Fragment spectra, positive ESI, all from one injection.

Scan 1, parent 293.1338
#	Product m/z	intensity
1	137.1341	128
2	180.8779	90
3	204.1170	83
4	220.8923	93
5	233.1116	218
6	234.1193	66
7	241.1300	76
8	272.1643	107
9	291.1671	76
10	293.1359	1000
Ion formula probably C14H22NaO5+. A better scan would help confirm this. It comes off at 264 s.

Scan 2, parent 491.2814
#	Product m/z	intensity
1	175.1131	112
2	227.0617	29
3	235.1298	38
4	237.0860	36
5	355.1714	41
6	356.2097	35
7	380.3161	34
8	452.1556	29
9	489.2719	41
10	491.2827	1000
Ion formula probably C22H44NaO10+. This ion alone may not settle the call. It comes off at 265 s.

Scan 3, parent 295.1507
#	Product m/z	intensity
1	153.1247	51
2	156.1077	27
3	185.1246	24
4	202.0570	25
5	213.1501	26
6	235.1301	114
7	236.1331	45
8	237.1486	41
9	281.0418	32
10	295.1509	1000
Ion formula probably C14H24NaO5+. It comes off at 271 s.

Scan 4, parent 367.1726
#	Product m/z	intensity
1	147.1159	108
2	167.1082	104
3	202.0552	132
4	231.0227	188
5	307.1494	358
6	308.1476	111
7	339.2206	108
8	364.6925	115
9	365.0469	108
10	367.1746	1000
Ion formula probably C17H28NaO7+. A better scan would help confirm this. It comes off at 275 s.

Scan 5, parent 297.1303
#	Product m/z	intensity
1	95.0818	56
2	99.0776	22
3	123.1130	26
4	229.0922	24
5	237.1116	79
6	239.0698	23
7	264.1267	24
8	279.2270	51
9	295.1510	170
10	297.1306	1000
Ion formula probably C13H22NaO6+. It comes off at 269 s.

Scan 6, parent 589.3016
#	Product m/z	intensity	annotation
1	199.1270	90
2	299.1399	94	C17H19N2O3+
3	332.1767	81
4	333.1828	204
5	346.1915	218	C22H24N3O+
6	406.2099	133	C24H28N3O3+
7	464.2178	258	C26H30N3O5+
8	465.2242	409	C28H33O6+
9	466.2328	340	C26H32N3O5+
10	589.3012	1000	precursor
C33H41N4O6+; most likely C33H40N4O6 as [M+H]+. No structure assigned. Confidence 0.81. It comes off at 261 s.
Possible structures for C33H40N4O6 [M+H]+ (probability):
- 37% C=CC1=C(C)C(CC2=NC(=Cc3[nH]c(CC4NC(=O)C(C)=C4CC)c(C)c3CCC(=O)O)C(CCC(=O)O)=C2C)NC1=O
- 4% CCC1=C(C)C(C=c2[nH]c(=Cc3[nH]c(CC4NC(=O)C(C)=C4CC)c(C)c3CCC(=O)O)c(CCC(=O)O)c2C)=NC1=O
- 4% CCC1=C(C)C(=O)N=C1C=c1[nH]c(=Cc2[nH]c(CC3NC(=O)C(CC)=C3C)c(C)c2CCC(=O)O)c(CCC(=O)O)c1C
- 4% CCC1=C(C)C(=CC2=NC(=Cc3[nH]c(CC4NC(=O)C(C)=C4CC)c(C)c3CCC(=O)O)C(CCC(=O)O)=C2C)NC1=O (in silico)
- 51% not listed

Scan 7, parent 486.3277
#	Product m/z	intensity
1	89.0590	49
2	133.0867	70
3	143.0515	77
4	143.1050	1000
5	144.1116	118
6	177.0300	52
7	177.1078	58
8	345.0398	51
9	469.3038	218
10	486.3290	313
The ion is C22H48NO10+. A better scan would help confirm this. Some main peaks are unassigned, so the spectrum may be mixed. It comes off at 266 s.

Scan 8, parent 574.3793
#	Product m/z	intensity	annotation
1	89.0568	97
2	143.1054	893	C8H15O2+
3	177.1105	109
4	373.8753	73
5	488.0171	81
6	557.3601	343
7	558.3487	94	C25H52NO12+
8	571.2405	135
9	572.3294	125
10	574.3780	1000	precursor
C26H56NO12+; most likely C26H52O12 as [M+NH4]+. No structure assigned. A better scan would help confirm this. Confidence 0.92. It comes off at 271 s.
Possible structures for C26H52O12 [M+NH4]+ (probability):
- 38% CCCCCC(=O)OCCOCCOCCOCCOCCOCCOCCOCCOCCOCCO
- 7% CCC(C)(C)C(=O)OCCOCCOCCOCCOCCOCCOCCOCCOCCOCCO
- 55% not listed

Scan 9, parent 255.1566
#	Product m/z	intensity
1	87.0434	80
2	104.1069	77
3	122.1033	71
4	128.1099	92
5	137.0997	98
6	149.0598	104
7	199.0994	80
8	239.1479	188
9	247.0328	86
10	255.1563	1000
Ion formula probably C12H24NaO4+. A better scan would help confirm this. It comes off at 293 s.

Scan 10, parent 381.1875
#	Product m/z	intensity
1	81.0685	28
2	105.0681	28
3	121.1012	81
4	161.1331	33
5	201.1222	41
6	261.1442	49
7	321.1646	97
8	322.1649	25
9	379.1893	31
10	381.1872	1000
Ion formula probably C18H30NaO7+. It comes off at 288 s.

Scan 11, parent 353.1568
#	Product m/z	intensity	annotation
1	93.0689	40	C7H9+
2	149.0030	22
3	151.1093	25	C8H16NaO+
4	199.1324	35	C11H19O3+
5	224.1255	24
6	233.1144	64	C12H18NaO3+
7	235.1303	59	C12H20NaO3+
8	293.1393	119	C16H21O5+
9	351.2160	25
10	353.1568	1000	precursor
Ion formula probably C16H26NaO7+. Confidence 0.84. It comes off at 264 s.
Possible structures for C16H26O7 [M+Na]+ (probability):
- 5% CC(=O)OCC1OC(C(C)C)C(C)C(OC(C)=O)C1OC(C)=O
- 5% CC(=O)OC(C)C(O)C(OC(C)=O)C1(C)OC(=O)CCC1(C)C (in silico)
- 90% not listed

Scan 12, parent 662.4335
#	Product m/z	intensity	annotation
1	89.0595	292	C4H9O2+
2	133.0816	144
3	143.1064	1000	C8H15O2+
4	144.1085	113
5	413.2393	134	C18H37O10+
6	415.2491	124
7	517.2259	117
8	563.3403	117	C28H51O11+
9	660.3907	124
10	662.4272	673	precursor
The ion is C30H64NO14+. A better scan would help confirm this. Confidence 0.95. It comes off at 274 s.

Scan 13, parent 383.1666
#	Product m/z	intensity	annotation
1	79.0551	19
2	93.0689	27	C7H9+
3	121.0994	124
4	181.1217	19	C11H17O2+
5	321.1662	37	C16H26NaO5+
6	323.1444	113	C15H24NaO6+
7	324.1443	24
8	381.1885	203
9	381.2434	23
10	383.1673	1000	precursor
Ion formula probably C17H28NaO8+. A better scan would help confirm this. Confidence 0.78. It comes off at 287 s.

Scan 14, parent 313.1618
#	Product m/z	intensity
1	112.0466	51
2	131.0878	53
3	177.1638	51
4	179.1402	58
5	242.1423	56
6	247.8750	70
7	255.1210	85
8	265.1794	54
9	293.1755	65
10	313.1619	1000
Ion formula probably C14H26NaO6+. A better scan would help confirm this. It comes off at 299 s.

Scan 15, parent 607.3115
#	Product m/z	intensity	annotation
1	148.0748	353	C9H10NO+
2	166.0852	1000	C9H12NO2+
3	291.1707	562	C16H23N2O3+
4	299.1411	243
5	464.2160	218	C26H30N3O5+
6	465.2317	192	C22H33N4O7+
7	480.2117	356	C26H30N3O6+
8	587.2903	180
9	588.2957	170	C33H40N4O6+•
10	589.2962	325
Ion formula probably C33H43N4O7+. A better scan would help confirm this. Confidence 0.81. It comes off at 264 s.

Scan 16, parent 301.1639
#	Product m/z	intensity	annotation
1	80.0558	88
2	81.0706	91	C6H9+
3	84.9594	91
4	105.0443	91
5	111.0764	97
6	121.1004	1000	C9H13+
7	122.1032	138
8	135.1131	91
9	181.1591	135	C12H21O+
10	283.1707	123
Ion formula probably C15H25O6+. Confidence 0.62. It comes off at 287 s.

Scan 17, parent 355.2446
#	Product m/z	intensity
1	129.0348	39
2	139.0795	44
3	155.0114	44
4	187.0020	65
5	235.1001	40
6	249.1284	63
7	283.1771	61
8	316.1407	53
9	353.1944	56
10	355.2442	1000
Ion formula probably C18H36NaO5+. This ion alone may not settle the call. It comes off at 297 s.

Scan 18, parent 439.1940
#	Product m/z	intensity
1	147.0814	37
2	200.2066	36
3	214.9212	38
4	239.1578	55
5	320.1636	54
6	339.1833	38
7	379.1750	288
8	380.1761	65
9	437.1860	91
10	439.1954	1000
Ion formula probably C20H32NaO9+. It comes off at 270 s.

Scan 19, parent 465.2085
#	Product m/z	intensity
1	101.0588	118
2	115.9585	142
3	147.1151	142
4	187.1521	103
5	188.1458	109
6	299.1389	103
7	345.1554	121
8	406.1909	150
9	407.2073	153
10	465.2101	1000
Ion formula probably C22H34NaO9+. A better scan would help confirm this. It comes off at 297 s.

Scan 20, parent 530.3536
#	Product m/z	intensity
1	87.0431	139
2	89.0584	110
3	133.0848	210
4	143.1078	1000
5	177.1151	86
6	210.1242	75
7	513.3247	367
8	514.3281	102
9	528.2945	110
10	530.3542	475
The ion is C24H52NO11+. A better scan would help confirm this. It comes off at 269 s.

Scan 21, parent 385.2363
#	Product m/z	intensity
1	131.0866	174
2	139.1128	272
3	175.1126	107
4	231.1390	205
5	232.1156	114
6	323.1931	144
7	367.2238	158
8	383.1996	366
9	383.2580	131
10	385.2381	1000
The ion is C24H33O4+. A better scan would help confirm this. It comes off at 291 s.

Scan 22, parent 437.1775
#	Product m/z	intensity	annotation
1	119.0831	67
2	143.1042	61
3	175.1102	74
4	235.1294	220	C12H20NaO3+
5	317.1320	131
6	341.0431	42
7	377.1573	300	C18H26NaO7+
8	378.1558	50
9	386.4711	38
10	437.1762	1000	precursor
Ion formula probably C20H30NaO9+. Confidence 0.89. It comes off at 266 s.

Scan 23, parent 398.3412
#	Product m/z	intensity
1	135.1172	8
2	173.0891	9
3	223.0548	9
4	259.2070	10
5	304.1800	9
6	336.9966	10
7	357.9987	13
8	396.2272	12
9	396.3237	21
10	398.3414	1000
Ion formula probably C27H44NO+. It comes off at 283 s.

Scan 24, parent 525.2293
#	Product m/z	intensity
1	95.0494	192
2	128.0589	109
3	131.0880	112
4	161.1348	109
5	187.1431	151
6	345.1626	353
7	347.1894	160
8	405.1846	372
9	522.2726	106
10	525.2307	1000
Ion formula probably C24H38NaO11+. A better scan would help confirm this. It comes off at 299 s.

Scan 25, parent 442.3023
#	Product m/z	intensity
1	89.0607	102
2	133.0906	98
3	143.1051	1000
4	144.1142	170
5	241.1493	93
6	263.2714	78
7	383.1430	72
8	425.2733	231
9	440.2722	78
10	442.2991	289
Ion formula probably C20H44NO9+. A better scan would help confirm this. Some main peaks are unassigned, so the spectrum may be mixed. It comes off at 264 s.

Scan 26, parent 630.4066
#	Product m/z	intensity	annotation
1	89.0575	274
2	133.0910	150
3	144.0750	84
4	199.1319	1000	C11H19O3+
5	200.1303	98
6	243.1500	119
7	315.1970	84
8	434.1914	112
9	530.3484	84
10	630.4021	394	precursor
C29H60NO13+; most likely C29H56O13 as [M+NH4]+. No structure assigned. A better scan would help confirm this. Confidence 0.74. It comes off at 261 s.

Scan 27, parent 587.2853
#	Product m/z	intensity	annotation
1	89.0593	122
2	131.0685	102
3	152.0922	97	C5H14NO4+
4	157.1192	165
5	227.1095	95
6	289.1498	97	C11H21N4O5+
7	299.1373	462	C17H19N2O3+
8	585.2403	95
9	585.3133	132
10	587.2868	1000	precursor
Ion formula probably C33H39N4O6+. A better scan would help confirm this. Confidence 0.81. It comes off at 290 s.

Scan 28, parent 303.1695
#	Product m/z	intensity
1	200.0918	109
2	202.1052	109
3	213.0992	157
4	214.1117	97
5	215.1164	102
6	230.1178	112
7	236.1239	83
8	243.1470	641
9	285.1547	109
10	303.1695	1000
Ion formula probably C17H23N2O3+. It comes off at 267 s.

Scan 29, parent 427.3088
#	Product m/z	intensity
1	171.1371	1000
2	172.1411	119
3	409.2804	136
Ranked ion formulas (unconfirmed): C25H39N4O2+, score 0.16. It comes off at 303 s.

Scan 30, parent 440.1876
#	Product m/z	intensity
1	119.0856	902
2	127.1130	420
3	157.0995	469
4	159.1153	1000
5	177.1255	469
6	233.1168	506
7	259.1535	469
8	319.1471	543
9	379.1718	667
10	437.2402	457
Fragments with one fitting formula: 119.0856 C9H11+. It comes off at 284 s.

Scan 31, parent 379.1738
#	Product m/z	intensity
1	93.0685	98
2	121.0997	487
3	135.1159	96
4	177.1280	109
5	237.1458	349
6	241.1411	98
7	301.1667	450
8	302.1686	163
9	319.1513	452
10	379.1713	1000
Ion formula probably C18H28NaO7+. A better scan would help confirm this. It comes off at 286 s.

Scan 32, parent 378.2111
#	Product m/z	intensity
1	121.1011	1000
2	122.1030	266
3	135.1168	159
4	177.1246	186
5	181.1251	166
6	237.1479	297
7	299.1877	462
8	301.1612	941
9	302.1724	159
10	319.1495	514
Ion formula probably C17H32NO8+. A better scan would help confirm this. Some main peaks are unassigned, so the spectrum may be mixed. It comes off at 287 s.

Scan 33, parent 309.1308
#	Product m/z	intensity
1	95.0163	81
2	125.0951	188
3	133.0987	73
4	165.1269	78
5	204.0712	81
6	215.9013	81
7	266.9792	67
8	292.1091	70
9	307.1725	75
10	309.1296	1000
Ion formula probably C14H22NaO6+. A better scan would help confirm this. It comes off at 282 s.

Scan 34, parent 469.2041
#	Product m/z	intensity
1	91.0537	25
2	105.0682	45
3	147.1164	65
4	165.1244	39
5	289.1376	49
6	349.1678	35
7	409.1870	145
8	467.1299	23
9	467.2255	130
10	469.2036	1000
Ion formula probably C21H34NaO10+. It comes off at 301 s.

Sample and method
Organism: Homo sapiens
MS platform: maXis
Study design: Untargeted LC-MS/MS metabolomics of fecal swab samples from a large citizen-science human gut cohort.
Clinical group: unhealthy (not otherwise specified)
Material: feces
Extract: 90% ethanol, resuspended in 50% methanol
Project: AmericanGut3K dataset
